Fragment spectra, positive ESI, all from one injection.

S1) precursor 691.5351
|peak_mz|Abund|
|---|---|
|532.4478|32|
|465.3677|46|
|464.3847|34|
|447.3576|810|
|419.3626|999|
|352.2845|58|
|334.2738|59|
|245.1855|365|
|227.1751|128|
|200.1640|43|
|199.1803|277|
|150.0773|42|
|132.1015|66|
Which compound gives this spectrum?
Ion formula probably C39H71N4O6+. tR 12.4 min.

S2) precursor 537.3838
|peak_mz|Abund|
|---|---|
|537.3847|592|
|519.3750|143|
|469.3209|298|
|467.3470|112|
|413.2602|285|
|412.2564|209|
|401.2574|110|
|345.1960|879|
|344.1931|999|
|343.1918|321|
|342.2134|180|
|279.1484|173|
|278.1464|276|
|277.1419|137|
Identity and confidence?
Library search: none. Formula: undetermined. Losses from the precursor: H2O to 519.3750, C5H8 to 469.3209. tR 12.2 min.

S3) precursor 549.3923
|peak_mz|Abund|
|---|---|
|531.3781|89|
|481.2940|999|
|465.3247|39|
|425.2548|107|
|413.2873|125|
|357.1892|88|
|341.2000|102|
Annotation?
Ion formula probably C36H53O4+. A better scan would help confirm this. Some main peaks are unassigned, so the spectrum may be mixed. tR 12.6 min.

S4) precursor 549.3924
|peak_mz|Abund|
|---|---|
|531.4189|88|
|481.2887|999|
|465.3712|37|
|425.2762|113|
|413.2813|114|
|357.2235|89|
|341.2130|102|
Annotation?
Ion formula probably C36H53O4+. A better scan would help confirm this. Some main peaks are unassigned, so the spectrum may be mixed. tR 12.4 min.

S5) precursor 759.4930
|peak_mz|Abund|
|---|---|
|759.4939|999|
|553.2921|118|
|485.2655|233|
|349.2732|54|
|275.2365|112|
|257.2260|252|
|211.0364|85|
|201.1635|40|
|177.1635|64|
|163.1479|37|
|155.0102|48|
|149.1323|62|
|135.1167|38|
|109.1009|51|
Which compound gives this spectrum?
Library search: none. Tentative formulas, best first: C44H72O8P+ 0.46. Fragments with one fitting formula: 163.1479 C12H19+, 149.1323 C11H17+, 135.1167 C10H15+, 109.1009 C8H13+. tR 12.3 min.

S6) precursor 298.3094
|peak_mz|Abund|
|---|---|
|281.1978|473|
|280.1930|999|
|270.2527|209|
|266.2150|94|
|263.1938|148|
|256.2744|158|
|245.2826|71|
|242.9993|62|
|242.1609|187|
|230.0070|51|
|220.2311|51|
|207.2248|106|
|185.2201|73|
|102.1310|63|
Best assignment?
Ion formula probably C19H40NO+. tR 12.4 min.

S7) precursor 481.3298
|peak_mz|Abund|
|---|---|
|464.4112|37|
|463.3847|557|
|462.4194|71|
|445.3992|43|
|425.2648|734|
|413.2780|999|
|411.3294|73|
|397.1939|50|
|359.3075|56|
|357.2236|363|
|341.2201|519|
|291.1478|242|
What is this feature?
Ion formula probably C31H45O4+. A better scan would help confirm this. Some main peaks are unassigned, so the spectrum may be mixed. tR 12.4 min.

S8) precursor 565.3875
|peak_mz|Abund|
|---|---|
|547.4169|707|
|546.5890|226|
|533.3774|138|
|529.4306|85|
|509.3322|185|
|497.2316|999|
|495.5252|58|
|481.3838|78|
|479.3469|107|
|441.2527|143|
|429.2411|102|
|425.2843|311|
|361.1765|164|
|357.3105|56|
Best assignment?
Ion formula probably C36H53O5+. A better scan would help confirm this. Some main peaks are unassigned, so the spectrum may be mixed. tR 12.4 min.

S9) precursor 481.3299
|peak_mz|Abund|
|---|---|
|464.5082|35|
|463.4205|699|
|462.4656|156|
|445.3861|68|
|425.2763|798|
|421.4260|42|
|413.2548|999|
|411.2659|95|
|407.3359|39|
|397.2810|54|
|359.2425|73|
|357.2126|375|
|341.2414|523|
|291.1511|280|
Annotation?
Ion formula probably C31H45O4+. A better scan would help confirm this. Some main peaks are unassigned, so the spectrum may be mixed. tR 12.6 min.

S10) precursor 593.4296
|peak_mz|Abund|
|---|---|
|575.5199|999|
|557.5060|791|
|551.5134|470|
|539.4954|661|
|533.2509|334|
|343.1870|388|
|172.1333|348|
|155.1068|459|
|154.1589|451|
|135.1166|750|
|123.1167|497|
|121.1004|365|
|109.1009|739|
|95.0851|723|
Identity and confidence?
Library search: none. Formula: undetermined. Fragments with one fitting formula: 155.1068 C9H15O2+, 135.1166 C10H15+, 123.1167 C9H15+, 109.1009 C8H13+, 95.0851 C7H11+. tR 12.4 min.

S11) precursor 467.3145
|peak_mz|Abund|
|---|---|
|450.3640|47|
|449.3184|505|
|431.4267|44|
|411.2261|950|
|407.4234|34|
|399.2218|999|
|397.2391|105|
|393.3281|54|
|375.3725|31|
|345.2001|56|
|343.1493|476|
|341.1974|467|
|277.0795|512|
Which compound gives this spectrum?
Ion formula probably C30H43O4+. A better scan would help confirm this. Some main peaks are unassigned, so the spectrum may be mixed. tR 12.2 min.

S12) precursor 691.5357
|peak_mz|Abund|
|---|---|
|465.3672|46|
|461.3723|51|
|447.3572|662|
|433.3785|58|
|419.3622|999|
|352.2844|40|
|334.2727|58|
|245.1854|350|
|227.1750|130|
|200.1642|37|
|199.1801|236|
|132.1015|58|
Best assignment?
Ion formula probably C39H71N4O6+. tR 12.5 min.

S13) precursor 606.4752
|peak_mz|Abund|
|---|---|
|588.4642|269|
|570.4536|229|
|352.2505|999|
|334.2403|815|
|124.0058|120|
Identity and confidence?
Ion formula probably C33H68NO6S+. tR 12.7 min.

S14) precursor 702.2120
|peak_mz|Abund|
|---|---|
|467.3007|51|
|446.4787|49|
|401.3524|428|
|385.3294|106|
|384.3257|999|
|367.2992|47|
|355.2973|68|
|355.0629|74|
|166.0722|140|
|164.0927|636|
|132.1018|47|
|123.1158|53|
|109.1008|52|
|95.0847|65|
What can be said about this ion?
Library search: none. Formula: undetermined. Fragments with one fitting formula: 166.0722 C6H8N5O+, 164.0927 C7H10N5+, 109.1008 C8H13+, 95.0847 C7H11+. tR 12.2 min.

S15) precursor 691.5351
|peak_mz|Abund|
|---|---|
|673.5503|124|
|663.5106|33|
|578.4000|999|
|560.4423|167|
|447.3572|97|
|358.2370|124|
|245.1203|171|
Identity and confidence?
Likely inorganic or metal-containing ion. A better scan would help confirm this. tR 12.4 min.

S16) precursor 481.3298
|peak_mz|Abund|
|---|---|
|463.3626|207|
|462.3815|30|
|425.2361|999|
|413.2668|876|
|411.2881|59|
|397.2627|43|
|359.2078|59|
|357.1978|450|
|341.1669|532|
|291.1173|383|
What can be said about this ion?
Ion formula probably C31H45O4+. A better scan would help confirm this. Some main peaks are unassigned, so the spectrum may be mixed. tR 12.7 min.

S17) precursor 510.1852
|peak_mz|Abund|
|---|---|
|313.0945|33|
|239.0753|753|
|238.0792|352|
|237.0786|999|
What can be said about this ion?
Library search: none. Tentative formulas, best first: C26H28N3O8+ 0.31. tR 12.5 min.

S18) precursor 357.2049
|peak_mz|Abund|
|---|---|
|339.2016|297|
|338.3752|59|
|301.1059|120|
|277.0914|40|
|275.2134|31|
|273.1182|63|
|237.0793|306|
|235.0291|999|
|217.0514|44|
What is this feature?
Ion formula C22H29O4+; adduct and structure open. A better scan would help confirm this. Some main peaks are unassigned, so the spectrum may be mixed. tR 12.7 min.

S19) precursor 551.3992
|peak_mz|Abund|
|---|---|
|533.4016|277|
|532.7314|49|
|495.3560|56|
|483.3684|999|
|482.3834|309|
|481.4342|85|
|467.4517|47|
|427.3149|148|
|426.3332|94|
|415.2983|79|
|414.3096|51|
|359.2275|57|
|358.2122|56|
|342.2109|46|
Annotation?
Ion formula probably C36H53O4+. The selected precursor is its M+2 isotope peak. tR 12.7 min.

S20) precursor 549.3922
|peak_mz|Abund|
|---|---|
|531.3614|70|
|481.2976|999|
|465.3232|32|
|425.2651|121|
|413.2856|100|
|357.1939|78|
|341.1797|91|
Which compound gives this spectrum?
Ion formula probably C36H53O4+. A better scan would help confirm this. Some main peaks are unassigned, so the spectrum may be mixed. tR 12.7 min.

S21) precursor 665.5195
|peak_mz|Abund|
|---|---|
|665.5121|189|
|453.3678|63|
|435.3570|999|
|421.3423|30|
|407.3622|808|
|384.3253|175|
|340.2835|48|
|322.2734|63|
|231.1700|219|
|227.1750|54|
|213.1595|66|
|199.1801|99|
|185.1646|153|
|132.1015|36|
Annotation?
Likely formula C37H68N4O6 ([M+H]+, ion C37H69N4O6+). tR 12.4 min.

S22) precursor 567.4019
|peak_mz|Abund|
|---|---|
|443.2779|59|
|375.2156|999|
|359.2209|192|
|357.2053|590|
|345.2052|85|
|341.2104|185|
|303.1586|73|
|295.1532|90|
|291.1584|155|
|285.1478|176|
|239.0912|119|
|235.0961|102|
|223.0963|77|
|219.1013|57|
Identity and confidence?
Likely formula C36H54O5 ([M+H]+, ion C36H55O5+). Class: Prenol lipids. tR 12.4 min.
Structure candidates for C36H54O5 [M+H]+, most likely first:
- CCC(C)C(=O)C12C(=O)C3(CC=C(C)CCC=C(C)C)CC(CC(C(C)(C)O)C(CC=C(C)C)(C3=O)C1=O)C2(C)C 6%
- CCC(C)C(=O)C1C(=O)C2(CC=C(C)C)OC(=O)C(CC=C(C)CCC=C(C)C)(CC(CC=C(C)C)C1(C)C)C2=O 4%
- not listed 90%

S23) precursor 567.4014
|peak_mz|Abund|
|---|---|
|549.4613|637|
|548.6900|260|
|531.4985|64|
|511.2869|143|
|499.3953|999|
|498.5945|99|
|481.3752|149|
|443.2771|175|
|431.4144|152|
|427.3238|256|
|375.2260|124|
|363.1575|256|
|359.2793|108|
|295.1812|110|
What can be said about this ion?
Ion formula probably C36H55O5+. A better scan would help confirm this. tR 12.6 min.

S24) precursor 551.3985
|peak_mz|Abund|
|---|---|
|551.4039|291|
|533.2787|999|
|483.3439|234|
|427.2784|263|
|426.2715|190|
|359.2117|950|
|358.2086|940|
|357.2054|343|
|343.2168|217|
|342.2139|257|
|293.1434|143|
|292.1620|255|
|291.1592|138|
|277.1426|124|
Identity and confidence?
Ion formula probably C36H53O4+. The selected precursor is its M+2 isotope peak. tR 12.4 min.

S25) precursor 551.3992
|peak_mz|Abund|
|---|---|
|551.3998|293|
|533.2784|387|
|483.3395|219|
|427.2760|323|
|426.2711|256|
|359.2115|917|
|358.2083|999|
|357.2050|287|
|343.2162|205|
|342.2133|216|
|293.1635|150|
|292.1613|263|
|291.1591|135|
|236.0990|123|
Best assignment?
Ion formula probably C36H53O4+. The selected precursor is its M+2 isotope peak. tR 12.7 min.

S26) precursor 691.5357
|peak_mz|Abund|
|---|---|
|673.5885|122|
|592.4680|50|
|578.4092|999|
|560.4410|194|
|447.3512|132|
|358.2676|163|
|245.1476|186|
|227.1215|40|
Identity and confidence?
Likely inorganic or metal-containing ion. A better scan would help confirm this. tR 12.5 min.

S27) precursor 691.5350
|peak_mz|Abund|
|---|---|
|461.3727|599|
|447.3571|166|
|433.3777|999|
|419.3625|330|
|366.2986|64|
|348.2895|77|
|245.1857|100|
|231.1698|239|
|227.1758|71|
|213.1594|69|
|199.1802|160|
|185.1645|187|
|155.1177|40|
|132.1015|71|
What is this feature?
Likely inorganic or metal-containing ion. A better scan would help confirm this. tR 12.7 min.

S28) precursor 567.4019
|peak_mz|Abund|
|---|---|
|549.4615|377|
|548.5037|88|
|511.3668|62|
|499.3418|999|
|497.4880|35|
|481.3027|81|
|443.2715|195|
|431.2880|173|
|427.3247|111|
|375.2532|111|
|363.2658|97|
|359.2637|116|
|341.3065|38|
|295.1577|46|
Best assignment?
Likely formula C36H54O5 ([M+H]+, ion C36H55O5+). Class: Prenol lipids. A better scan would help confirm this. tR 12.4 min.

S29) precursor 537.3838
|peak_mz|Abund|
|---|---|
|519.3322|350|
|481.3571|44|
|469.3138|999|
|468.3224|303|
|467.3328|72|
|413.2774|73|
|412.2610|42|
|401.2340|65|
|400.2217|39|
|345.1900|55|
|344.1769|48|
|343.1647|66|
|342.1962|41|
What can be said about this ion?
Ion formula probably C35H51O4+. The selected precursor is its M+2 isotope peak. tR 12.3 min.

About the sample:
Source given for the study: soil microbial community
Mass spectrometer: LTQ Orbitrap Velos Pro
Study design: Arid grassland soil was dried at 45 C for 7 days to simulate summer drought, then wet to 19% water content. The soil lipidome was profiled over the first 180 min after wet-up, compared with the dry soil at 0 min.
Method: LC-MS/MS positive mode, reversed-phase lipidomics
Time: 180 min after wet-up
Material: arid grassland soil
Treatment: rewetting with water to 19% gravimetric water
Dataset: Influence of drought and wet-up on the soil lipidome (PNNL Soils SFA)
